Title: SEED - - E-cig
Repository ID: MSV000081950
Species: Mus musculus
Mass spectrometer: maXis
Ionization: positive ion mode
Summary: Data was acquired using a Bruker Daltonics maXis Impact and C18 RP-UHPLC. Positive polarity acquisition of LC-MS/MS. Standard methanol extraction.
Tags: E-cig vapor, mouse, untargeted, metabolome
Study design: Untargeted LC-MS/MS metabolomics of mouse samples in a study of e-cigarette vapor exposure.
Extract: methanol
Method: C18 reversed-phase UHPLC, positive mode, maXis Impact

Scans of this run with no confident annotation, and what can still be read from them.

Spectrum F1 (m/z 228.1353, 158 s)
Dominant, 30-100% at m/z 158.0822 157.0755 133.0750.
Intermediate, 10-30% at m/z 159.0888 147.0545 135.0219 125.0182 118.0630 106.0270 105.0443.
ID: No annotation.

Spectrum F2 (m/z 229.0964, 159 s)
Dominant, 30-100% at m/z 229.0970 [precursor] 158.0824 [C10H10N2+•] 157.0752 [C10H9N2+ (loss of C3H4O2)].
Intermediate, 10-30% at m/z 159.0907 [C10H11N2+ (loss of C3H2O2)] 147.0552 [C8H7N2O+ (loss of C5H6O)] 137.0181 135.0225 133.0749 [C8H9N2+ (loss of C5H4O2)] 125.0176 105.0438 [C6H5N2+].
ID: Best ion formula, uncertain: C13H13N2O2+.

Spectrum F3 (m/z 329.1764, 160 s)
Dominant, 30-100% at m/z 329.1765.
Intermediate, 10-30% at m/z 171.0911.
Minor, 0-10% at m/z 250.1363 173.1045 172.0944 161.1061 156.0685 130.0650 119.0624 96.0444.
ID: Best ion formula, uncertain: C21H21N4+. A better scan would help confirm this.

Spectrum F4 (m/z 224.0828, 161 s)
Dominant, 30-100% at m/z 127.0118 125.0145 [C7H6Cl+ (loss of C5H9NO)].
Intermediate, 10-30% at m/z 179.0618 [C11H12Cl+ (loss of CH3NO)] 163.0314 154.0766 [C12H10+•] 153.0687 151.0321.
Minor, 0-10% at m/z 207.0560 [C12H12ClO+ (loss of NH3)] 165.0085 [C9H6ClO+ (loss of C3H9N)] 131.0007.
ID: Composition C12H15ClNO+; not identified further. A better scan would help confirm this.

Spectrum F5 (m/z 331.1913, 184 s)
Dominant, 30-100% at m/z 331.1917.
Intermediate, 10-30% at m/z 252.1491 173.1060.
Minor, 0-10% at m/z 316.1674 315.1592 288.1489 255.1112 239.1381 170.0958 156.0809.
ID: Small ions: 173.1060 C11H13N2+, 170.0958 C12H12N+.

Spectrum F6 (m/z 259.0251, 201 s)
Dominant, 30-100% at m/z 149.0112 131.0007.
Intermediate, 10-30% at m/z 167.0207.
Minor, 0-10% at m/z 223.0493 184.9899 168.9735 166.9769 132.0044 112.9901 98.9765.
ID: Likely metal adduct ion.

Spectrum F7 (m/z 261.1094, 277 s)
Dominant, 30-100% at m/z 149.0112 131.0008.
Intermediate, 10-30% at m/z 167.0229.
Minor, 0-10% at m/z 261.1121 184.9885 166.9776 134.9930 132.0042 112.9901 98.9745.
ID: Probably not a sample metabolite as such: calcium adduct ion, CaC7H22N2O4Na+.

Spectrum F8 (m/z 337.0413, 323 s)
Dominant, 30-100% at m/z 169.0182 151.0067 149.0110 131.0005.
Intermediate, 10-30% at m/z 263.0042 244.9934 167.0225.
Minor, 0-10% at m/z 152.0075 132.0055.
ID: Likely metal adduct ion.
